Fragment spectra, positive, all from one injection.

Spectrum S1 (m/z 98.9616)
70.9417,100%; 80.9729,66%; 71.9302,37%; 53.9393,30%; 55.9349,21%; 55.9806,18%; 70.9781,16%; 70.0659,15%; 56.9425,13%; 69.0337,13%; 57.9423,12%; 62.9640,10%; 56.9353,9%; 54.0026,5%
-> Reads as inorganic or metal-containing ion.

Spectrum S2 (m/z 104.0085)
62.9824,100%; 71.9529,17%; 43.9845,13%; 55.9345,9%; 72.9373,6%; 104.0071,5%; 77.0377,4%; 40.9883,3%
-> Reads as inorganic or metal-containing ion.

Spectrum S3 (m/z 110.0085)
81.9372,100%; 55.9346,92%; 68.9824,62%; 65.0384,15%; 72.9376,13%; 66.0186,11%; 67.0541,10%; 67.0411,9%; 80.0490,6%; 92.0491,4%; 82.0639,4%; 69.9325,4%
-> Reads as inorganic or metal-containing ion.

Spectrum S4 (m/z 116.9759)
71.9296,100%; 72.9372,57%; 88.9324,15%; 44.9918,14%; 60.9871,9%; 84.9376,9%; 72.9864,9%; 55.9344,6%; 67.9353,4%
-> Reads as inorganic or metal-containing ion.

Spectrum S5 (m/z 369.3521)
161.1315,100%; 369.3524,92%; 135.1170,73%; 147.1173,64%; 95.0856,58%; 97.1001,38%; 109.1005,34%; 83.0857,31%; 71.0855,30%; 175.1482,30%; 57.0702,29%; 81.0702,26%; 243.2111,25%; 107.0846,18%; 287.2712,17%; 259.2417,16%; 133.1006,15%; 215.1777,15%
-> Tentatively 5-beta-cholestan-3-beta,6-beta-diol, CC(C)CCCC(C)C1CCC2C3CC(O)C4CC(O)CCC4(C)C3CCC12C or a related isomer (C27H48O2, [M+H-2H2O]+).
Peak assignments: 57.0702 C4H9+; 71.0855 C5H11+; 81.0702 C6H9+; 83.0857 C6H11+; 95.0856 C7H11+; 97.1001 C7H13+; 107.0846 C8H11+; 109.1005 C8H13+; 133.1006 C10H13+; 135.1170 C10H15+; 147.1173 C11H15+; 161.1315 C12H17+; 175.1482 C13H19+ loss of C14H26; 243.2111 C18H27+ loss of C9H18; 259.2417 C19H31+ loss of C8H14; 369.3524 C27H45+ precursor

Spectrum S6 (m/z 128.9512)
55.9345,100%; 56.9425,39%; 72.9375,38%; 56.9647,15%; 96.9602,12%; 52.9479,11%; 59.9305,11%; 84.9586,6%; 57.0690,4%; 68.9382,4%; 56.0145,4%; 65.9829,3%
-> Reads as inorganic or metal-containing ion.

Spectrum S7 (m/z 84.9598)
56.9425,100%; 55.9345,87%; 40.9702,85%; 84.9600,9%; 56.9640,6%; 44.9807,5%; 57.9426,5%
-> Reads as inorganic or metal-containing ion.

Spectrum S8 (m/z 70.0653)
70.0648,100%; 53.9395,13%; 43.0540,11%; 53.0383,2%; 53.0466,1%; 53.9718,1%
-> Ion formula C4H8N+; adduct and structure open.

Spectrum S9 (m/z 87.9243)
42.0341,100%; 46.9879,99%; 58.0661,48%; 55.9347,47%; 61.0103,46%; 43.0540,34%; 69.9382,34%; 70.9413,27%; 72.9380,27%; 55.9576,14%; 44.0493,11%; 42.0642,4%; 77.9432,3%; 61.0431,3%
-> Reads as inorganic or metal-containing ion.

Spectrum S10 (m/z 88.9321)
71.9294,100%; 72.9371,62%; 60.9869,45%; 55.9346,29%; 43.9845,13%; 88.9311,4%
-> Reads as inorganic or metal-containing ion.

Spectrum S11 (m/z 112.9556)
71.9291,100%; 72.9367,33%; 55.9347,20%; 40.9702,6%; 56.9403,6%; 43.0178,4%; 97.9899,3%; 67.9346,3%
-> Reads as inorganic or metal-containing ion.

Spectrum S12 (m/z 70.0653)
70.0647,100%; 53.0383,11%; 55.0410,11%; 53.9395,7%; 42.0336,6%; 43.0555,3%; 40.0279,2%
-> Ion C4H8N+, likely [M+H]+ of C4H7N; structure open.
Candidates for C4H7N [M+H]+, with the chance of each: 2-methylcyclopropan-1-imine, CC1CC1=N, p=0.10; something else, p=0.90
Peak assignments: 42.0336 C2H4N+ loss of C2H4; 53.0383 C4H5+ loss of NH3; 70.0647 C4H8N+ precursor

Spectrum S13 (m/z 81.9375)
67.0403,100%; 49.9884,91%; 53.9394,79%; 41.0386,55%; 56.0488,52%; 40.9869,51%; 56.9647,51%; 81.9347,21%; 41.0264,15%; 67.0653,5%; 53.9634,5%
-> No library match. No formula scored well.

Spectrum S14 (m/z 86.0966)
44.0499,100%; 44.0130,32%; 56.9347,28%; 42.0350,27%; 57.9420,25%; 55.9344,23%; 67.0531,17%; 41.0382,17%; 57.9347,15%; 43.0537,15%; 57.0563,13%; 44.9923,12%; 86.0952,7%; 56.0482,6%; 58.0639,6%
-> Ion formula probably C5H12N+.

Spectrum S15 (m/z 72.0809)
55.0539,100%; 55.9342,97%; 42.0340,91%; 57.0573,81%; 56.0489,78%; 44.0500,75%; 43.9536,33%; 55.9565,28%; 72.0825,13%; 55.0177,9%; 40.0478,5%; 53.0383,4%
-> Ion C4H10N+, likely [M+H]+ of C4H9N; structure open.
Peak assignments: 42.0340 C2H4N+ loss of C2H6; 44.0500 C2H6N+ loss of C2H4; 55.0539 C4H7+ loss of NH3; 56.0489 C3H6N+ loss of CH4

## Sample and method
Species: Homo sapiens
MS platform: 6545 Q-TOF LC/MS
Dose: 50 uL injection
Dataset: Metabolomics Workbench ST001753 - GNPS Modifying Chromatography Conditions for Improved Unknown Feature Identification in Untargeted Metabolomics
Keywords: GNPS
MassIVE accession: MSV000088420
